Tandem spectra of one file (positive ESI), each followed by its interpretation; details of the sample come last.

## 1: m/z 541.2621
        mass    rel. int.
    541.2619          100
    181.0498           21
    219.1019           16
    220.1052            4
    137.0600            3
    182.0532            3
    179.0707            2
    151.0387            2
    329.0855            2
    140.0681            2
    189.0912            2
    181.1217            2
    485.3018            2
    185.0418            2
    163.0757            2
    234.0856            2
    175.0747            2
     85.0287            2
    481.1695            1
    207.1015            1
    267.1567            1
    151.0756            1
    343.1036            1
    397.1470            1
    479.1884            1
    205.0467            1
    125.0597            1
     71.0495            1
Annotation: [M+K]+ of C22H46O12, probably undecaethylene glycol, OCCOCCOCCOCCOCCOCCOCCOCCOCCOCCOCCO. Another ion of the same compound would help confirm this. Elutes at 2.0 min.
Peak assignments: 85.0287: C4H5O2+; 137.0600: C8H9O2+; 151.0387: C8H7O3+; 163.0757: C10H11O2+; 175.0747: C11H11O2+; 179.0707: C10H11O3+; 181.0498: C9H9O4+; 181.1217: C11H17O2+; 189.0912: C12H13O2+; 219.1019: C13H15O3+; 541.2619: C22H46KO12+ precursor

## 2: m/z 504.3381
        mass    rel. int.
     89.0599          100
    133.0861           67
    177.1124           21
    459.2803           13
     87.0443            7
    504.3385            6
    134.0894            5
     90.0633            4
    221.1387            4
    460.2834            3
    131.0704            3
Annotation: [M+NH4]+ of C22H46O11; best candidate, uncertain: CCOCCOCCOCCOCCOCCOCCOCCOCCOCCOCCO. Elutes at 2.0 min.
Peak assignments: 87.0443: C4H7O2+; 89.0599: C4H9O2+; 133.0861: C6H13O3+; 177.1124: C8H17O4+; 459.2803: C20H43O11+ (loss of C2H7N); 504.3385: C22H50NO11+ precursor
Ranked candidates for C22H46O11 [M+NH4]+: CCOCCOCCOCCOCCOCCOCCOCCOCCOCCOCCO, p=64%; OCCOCCOCCOCCOCCCCOCCOCCOCCOCCOCCO, p=3%; something else, p=33%

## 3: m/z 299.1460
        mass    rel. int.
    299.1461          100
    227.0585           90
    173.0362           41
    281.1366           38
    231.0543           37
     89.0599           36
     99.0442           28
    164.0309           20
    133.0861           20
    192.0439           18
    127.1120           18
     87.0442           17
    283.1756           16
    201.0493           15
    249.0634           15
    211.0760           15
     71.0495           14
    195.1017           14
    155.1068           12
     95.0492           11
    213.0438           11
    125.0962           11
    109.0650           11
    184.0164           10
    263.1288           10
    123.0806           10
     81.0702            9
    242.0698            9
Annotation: Best ion formula, uncertain: C13H24NaO6+. Another ion of the same compound would help confirm this. Elutes at 2.0 min.

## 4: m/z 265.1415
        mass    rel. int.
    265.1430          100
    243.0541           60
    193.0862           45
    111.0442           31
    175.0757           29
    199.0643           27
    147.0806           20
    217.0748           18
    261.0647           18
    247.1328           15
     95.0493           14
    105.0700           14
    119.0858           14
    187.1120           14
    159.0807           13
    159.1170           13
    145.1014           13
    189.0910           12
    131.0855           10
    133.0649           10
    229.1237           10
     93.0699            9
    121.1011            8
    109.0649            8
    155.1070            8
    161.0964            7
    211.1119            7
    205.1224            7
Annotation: Best ion formula, uncertain: C13H22NaO4+. Another ion of the same compound would help confirm this. Elutes at 1.9 min.

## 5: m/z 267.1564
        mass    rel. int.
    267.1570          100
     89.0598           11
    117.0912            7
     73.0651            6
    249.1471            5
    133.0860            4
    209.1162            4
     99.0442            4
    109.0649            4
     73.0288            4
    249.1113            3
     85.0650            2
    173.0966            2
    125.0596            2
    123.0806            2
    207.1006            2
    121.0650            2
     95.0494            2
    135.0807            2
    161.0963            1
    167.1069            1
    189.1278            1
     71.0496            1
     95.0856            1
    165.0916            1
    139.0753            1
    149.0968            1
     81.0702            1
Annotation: Best ion formula, uncertain: C13H24NaO4+. This scan alone may not settle the call. Elutes at 1.9 min.
Peak assignments: 71.0496: C4H7O+; 73.0288: C3H5O2+; 73.0651: C4H9O+; 81.0702: C6H9+; 85.0650: C5H9O+; 89.0598: C4H9O2+; 95.0494: C6H7O+; 95.0856: C7H11+; 99.0442: C5H7O2+; 109.0649: C7H9O+; 117.0912: C6H13O2+; 121.0650: C8H9O+; 123.0806: C8H11O+; 125.0596: C7H9O2+; 133.0860: C6H13O3+; 135.0807: C9H11O+; 139.0753: C8H11O2+; 149.0968: C10H13O+; 161.0963: C11H13O+; 165.0916: C10H13O2+; 167.1069: C10H15O2+; 189.1278: C13H17O+ (loss of H7NaO3); 207.1006: C10H16NaO3+ (loss of C3H8O); 249.1471: C13H22NaO3+ (loss of H2O); 267.1570: C13H24NaO4+ precursor

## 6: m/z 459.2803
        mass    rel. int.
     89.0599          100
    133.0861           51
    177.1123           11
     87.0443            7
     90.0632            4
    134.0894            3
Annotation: [M+H]+ of C20H42O11, probably decaethylene glycol, OCCOCCOCCOCCOCCOCCOCCOCCOCCOCCO. Elutes at 2.0 min.
Peak assignments: 87.0443: C4H7O2+; 89.0599: C4H9O2+ from *CCOCCO; 133.0861: C6H13O3+ from *CCOCCOCCO; 177.1123: C8H17O4+ from *CCOCCOCCOCCO
Ranked candidates for C20H42O11 [M+H]+: decaethylene glycol, OCCOCCOCCOCCOCCOCCOCCOCCOCCOCCO, p=78%; something else, p=22%

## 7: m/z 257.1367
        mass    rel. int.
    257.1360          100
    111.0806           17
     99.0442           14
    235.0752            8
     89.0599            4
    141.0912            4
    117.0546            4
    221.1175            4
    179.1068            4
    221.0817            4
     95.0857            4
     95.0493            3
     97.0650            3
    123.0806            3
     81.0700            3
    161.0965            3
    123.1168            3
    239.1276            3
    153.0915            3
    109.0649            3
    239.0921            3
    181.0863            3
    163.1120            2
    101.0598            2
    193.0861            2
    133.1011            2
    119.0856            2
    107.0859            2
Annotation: Neutral losses: H2O to 239.1276. By mass alone: 133.1011 C10H13+, 123.1168 C9H15+, 119.0856 C9H11+, 117.0546 C5H9O3+, 107.0859 C8H11+, 95.0857 C7H11+, 89.0599 C4H9O2+, 81.0700 C6H9+. Elutes at 2.0 min.

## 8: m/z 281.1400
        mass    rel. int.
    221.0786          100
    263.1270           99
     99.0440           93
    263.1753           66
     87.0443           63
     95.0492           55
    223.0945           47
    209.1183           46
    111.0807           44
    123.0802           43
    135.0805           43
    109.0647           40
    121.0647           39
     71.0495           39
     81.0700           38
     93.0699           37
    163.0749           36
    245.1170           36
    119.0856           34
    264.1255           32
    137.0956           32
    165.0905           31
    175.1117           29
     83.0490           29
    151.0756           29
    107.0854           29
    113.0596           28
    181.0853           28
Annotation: By mass alone: 119.0856 C9H11+, 107.0854 C8H11+, 93.0699 C7H9+, 87.0443 C4H7O2+, 81.0700 C6H9+, 71.0495 C4H7O+. Elutes at 2.0 min.

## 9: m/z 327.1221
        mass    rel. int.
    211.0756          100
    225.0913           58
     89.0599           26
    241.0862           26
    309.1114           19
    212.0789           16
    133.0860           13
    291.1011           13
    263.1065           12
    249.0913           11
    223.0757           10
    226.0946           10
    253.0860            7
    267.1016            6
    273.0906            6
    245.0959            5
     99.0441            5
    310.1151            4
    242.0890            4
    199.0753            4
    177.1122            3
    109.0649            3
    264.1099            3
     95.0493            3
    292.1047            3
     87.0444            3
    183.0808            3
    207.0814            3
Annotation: Ion C19H19O5+, likely [M+H]+ of C19H18O5; structure open. Elutes at 2.1 min.
Peak assignments: 99.0441: C5H7O2+; 211.0756: C14H11O2+; 223.0757: C15H11O2+; 225.0913: C15H13O2+; 241.0862: C15H13O3+ (loss of C4H6O2); 245.0959: C18H13O+ (loss of CH6O4); 249.0913: C17H13O2+ (loss of C2H6O3); 253.0860: C16H13O3+ (loss of C3H6O2); 263.1065: C18H15O2+ (loss of CH2O2 + H2O); 267.1016: C17H15O3+ (loss of C2H4O2); 273.0906: C19H13O2+ (loss of 3 H2O); 291.1011: C19H15O3+ (loss of 2 H2O); 309.1114: C19H17O4+ (loss of H2O)
Ranked candidates for C19H18O5 [M+H]+: O=C1CCc2ccc(O)c(c2)-c2cc(ccc2O)CCC(=O)C1O, p=11%; something else, p=89%

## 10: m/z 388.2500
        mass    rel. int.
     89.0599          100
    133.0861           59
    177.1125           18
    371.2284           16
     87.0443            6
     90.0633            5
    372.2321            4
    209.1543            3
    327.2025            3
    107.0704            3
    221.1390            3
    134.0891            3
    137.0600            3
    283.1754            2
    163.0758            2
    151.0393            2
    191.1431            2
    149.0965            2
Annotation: Formula candidates: C20H38NO4S+ (76% of fragment height). By mass alone: 89.0599 C4H9O2+, 87.0443 C4H7O2+. Elutes at 1.9 min.

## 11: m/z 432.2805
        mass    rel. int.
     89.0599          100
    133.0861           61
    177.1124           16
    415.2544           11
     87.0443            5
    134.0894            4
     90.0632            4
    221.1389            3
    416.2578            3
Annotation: [M+NH4]+ of C18H38O10, probably Nonaethylene glycol, OCCOCCOCCOCCOCCOCCOCCOCCOCCO. Elutes at 1.9 min.
Peak assignments: 87.0443: C4H7O2+; 89.0599: C4H9O2+ from *CCOCCO; 133.0861: C6H13O3+ from *CCOCCOCCO; 177.1124: C8H17O4+ from *CCOCCOCCOCCO; 415.2544: C18H39O10+ (loss of NH3)
Ranked candidates for C18H38O10 [M+NH4]+: Nonaethylene glycol, OCCOCCOCCOCCOCCOCCOCCOCCOCCO, p=88%; something else, p=12%

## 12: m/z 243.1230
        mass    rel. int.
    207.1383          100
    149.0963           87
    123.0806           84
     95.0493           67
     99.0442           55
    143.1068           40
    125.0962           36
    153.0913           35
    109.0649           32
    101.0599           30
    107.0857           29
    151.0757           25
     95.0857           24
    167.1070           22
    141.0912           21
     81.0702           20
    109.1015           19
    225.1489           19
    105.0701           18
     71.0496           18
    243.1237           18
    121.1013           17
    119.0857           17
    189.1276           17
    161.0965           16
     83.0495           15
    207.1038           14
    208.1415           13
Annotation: Ion C12H19O5+, likely [M+H]+ of C12H18O5; structure open. Elutes at 1.9 min.
Peak assignments: 71.0496: C4H7O+; 81.0702: C6H9+; 83.0495: C5H7O+; 95.0493: C6H7O+; 95.0857: C7H11+; 99.0442: C5H7O2+; 101.0599: C5H9O2+; 105.0701: C8H9+; 107.0857: C8H11+; 109.0649: C7H9O+; 109.1015: C8H13+; 119.0857: C9H11+; 121.1013: C9H13+; 123.0806: C8H11O+; 125.0962: C8H13O+; 141.0912: C8H13O2+; 143.1068: C8H15O2+; 149.0963: C10H13O+ (loss of C2H6O4); 151.0757: C9H11O2+ (loss of C3H8O3); 153.0913: C9H13O2+ (loss of C3H6O3); 161.0965: C11H13O+ (loss of CH6O4); 167.1070: C10H15O2+ (loss of C2H4O3); 243.1237: C12H19O5+ precursor

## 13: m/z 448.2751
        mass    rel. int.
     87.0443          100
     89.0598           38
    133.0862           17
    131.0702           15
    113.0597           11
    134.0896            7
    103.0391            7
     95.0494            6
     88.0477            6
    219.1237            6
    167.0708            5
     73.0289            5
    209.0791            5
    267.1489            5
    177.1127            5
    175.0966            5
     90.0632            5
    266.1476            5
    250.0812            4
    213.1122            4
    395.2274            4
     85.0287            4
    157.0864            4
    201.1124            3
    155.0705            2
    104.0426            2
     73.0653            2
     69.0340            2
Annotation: Best ion formula, uncertain: C18H42NO11+. Elutes at 1.9 min.
Peak assignments: 73.0289: C3H5O2+; 85.0287: C4H5O2+; 87.0443: C4H7O2+; 89.0598: C4H9O2+; 95.0494: C6H7O+; 103.0391: C4H7O3+; 113.0597: C6H9O2+; 131.0702: C6H11O3+; 133.0862: C6H13O3+; 167.0708: C9H11O3+; 175.0966: C8H15O4+; 177.1127: C8H17O4+; 213.1122: C11H17O4+; 219.1237: C10H19O5+; 395.2274: C18H35O9+ (loss of 2 H2O + NH3)

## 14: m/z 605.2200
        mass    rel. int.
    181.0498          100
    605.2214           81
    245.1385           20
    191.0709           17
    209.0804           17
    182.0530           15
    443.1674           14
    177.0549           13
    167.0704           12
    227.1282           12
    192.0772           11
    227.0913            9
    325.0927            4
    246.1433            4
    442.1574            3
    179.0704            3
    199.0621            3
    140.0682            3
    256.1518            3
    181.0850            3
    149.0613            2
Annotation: [M+Na]+ of C28H38O13; a weak lead is Lyoniresinol 9'-glucoside, COc1cc(C2c3c(cc(OC)c(O)c3OC)CC(CO)C2COC2OC(CO)C(O)C(O)C2O)cc(OC)c1O or something close to it. This scan alone may not settle the call. Elutes at 1.9 min.
Peak assignments: 167.0704: C9H11O3+; 177.0549: C10H9O3+; 181.0498: C9H9O4+; 191.0709: C11H11O3+; 209.0804: C11H13O4+; 227.0913: C11H15O5+; 227.1282: C12H19O4+; 245.1385: C12H21O5+; 443.1674: C22H28NaO8+; 605.2214: C28H38NaO13+ precursor
Ranked candidates for C28H38O13 [M+Na]+: Lyoniresinol 9'-glucoside, COc1cc(C2c3c(cc(OC)c(O)c3OC)CC(CO)C2COC2OC(CO)C(O)C(O)C2O)cc(OC)c1O, p=20%; COc1cc(CC2COC(c3cc(OC)c(O)c(OC)c3)C2COC2OC(CO)C(O)C(O)C2O)cc(OC)c1O, p=8%; Lyoniresinol 9-glucoside, COc1cc(C2c3c(cc(OC)c(O)c3OC)CC(COC3OC(CO)C(O)C(O)C3O)C2CO)cc(OC)c1O, p=3%; something else, p=69%

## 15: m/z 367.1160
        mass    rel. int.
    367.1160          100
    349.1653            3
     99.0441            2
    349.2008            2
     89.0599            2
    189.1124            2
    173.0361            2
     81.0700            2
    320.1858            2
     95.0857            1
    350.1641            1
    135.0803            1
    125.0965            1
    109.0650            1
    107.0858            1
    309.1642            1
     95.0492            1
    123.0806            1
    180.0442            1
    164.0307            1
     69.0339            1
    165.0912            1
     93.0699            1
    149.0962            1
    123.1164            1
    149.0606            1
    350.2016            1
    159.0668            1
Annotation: Ion C19H20NaO6+, likely [M+Na]+ of C19H20O6; structure open. Another ion of the same compound would help confirm this. Elutes at 2.1 min.
Peak assignments: 69.0339: C4H5O+; 81.0700: C6H9+; 89.0599: C4H9O2+; 93.0699: C7H9+; 95.0492: C6H7O+; 95.0857: C7H11+; 99.0441: C5H7O2+; 107.0858: C8H11+; 109.0650: C7H9O+; 123.0806: C8H11O+; 123.1164: C9H15+; 125.0965: C8H13O+; 135.0803: C9H11O+; 149.0606: C9H9O2+; 149.0962: C10H13O+; 165.0912: C10H13O2+; 367.1160: C19H20NaO6+ precursor

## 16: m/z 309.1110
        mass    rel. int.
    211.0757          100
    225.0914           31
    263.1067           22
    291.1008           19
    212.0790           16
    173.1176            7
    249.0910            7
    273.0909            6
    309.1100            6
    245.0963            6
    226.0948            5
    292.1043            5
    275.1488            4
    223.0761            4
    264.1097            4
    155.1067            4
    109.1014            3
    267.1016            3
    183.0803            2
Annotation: Ion C19H17O4+, likely [M+H]+ of C19H16O4; structure open. Elutes at 2.0 min.
Peak assignments: 211.0757: C14H11O2+ (loss of C5H6O2); 223.0761: C15H11O2+ (loss of C4H6O2); 225.0914: C15H13O2+ (loss of C4H4O2); 245.0963: C18H13O+ (loss of CH2O2 + H2O); 249.0910: C17H13O2+ (loss of C2H4O2); 263.1067: C18H15O2+ (loss of CH2O2); 273.0909: C19H13O2+ (loss of 2 H2O); 291.1008: C19H15O3+ (loss of H2O); 309.1100: C19H17O4+ precursor
Ranked candidates for C19H16O4 [M+H]+: O=C1C=Cc2ccc(O)c(c2)-c2cc(ccc2O)CCC(=O)C1 (in silico), p=13%; O=C1C=CC(=O)Cc2ccc(O)c(c2)-c2cc(ccc2O)CC1 (in silico), p=4%; something else, p=83%

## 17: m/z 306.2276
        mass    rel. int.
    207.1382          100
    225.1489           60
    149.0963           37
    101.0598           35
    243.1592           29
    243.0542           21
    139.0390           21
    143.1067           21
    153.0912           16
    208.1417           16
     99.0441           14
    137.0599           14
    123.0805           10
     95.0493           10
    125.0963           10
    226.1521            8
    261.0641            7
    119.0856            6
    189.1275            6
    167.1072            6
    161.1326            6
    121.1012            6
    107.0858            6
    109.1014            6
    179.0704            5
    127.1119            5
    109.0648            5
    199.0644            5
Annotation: Ion C15H32NO5+, likely [M+NH4]+ of C15H28O5; structure open. Elutes at 1.9 min.
Peak assignments: 95.0493: C6H7O+; 99.0441: C5H7O2+; 101.0598: C5H9O2+; 107.0858: C8H11+; 109.0648: C7H9O+; 109.1014: C8H13+; 119.0856: C9H11+; 121.1012: C9H13+; 123.0805: C8H11O+; 125.0963: C8H13O+; 127.1119: C8H15O+; 137.0599: C8H9O2+; 139.0390: C7H7O3+; 143.1067: C8H15O2+; 149.0963: C10H13O+; 153.0912: C9H13O2+; 161.1326: C12H17+; 167.1072: C10H15O2+; 189.1275: C13H17O+; 207.1382: C13H19O2+ (loss of C2H13NO3); 225.1489: C13H21O3+ (loss of C2H11NO2); 243.1592: C13H23O4+ (loss of C2H9NO)

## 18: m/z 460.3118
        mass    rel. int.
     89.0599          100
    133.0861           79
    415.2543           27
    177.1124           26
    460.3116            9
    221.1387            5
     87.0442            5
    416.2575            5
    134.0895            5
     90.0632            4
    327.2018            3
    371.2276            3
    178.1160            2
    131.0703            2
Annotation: [M+NH4]+ of C20H42O10; best candidate, uncertain: PEG-10EO, CCOCCOCCOCCOCCOCCOCCOCCOCCOCCO. Likely class: Organooxygen compounds. Elutes at 1.9 min.
Peak assignments: 87.0442: C4H7O2+; 89.0599: C4H9O2+; 133.0861: C6H13O3+; 177.1124: C8H17O4+; 221.1387: C10H21O5+; 415.2543: C18H39O10+ (loss of C2H7N); 460.3116: C20H46NO10+ precursor
Ranked candidates for C20H42O10 [M+NH4]+: PEG-10EO, CCOCCOCCOCCOCCOCCOCCOCCOCCOCCO, p=55%; something else, p=45%

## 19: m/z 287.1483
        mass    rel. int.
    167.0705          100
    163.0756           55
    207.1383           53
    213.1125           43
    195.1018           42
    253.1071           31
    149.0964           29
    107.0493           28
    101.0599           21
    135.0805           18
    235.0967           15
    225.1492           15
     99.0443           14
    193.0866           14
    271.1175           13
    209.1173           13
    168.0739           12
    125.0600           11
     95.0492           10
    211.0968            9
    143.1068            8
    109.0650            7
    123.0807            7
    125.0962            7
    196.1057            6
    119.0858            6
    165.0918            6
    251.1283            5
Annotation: Ion C14H23O6+, likely [M+H]+ of C14H22O6; structure open. Elutes at 1.9 min.
Peak assignments: 95.0492: C6H7O+; 99.0443: C5H7O2+; 101.0599: C5H9O2+; 107.0493: C7H7O+; 109.0650: C7H9O+; 119.0858: C9H11+; 123.0807: C8H11O+; 125.0600: C7H9O2+; 125.0962: C8H13O+; 135.0805: C9H11O+; 143.1068: C8H15O2+; 149.0964: C10H13O+; 165.0918: C10H13O2+; 167.0705: C9H11O3+; 193.0866: C11H13O3+ (loss of C3H10O3); 195.1018: C11H15O3+ (loss of C3H8O3); 207.1383: C13H19O2+ (loss of CH4O4); 209.1173: C12H17O3+ (loss of C2H6O3); 211.0968: C11H15O4+ (loss of C3H8O2); 213.1125: C11H17O4+ (loss of C3H6O2); 225.1492: C13H21O3+ (loss of CH2O3); 235.0967: C13H15O4+ (loss of CH8O2); 251.1283: C14H19O4+ (loss of 2 H2O); 253.1071: C13H17O5+ (loss of CH6O); 271.1175: C13H19O6+ (loss of CH4)

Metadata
Organism or sample type: Homo sapiens
Mass spectrometer: Q Exactive
Sample metadata: time: day 1; extract: ethanol-water (9:1); method: C18 reverse phase, positive ESI, Q Exactive; material: feces
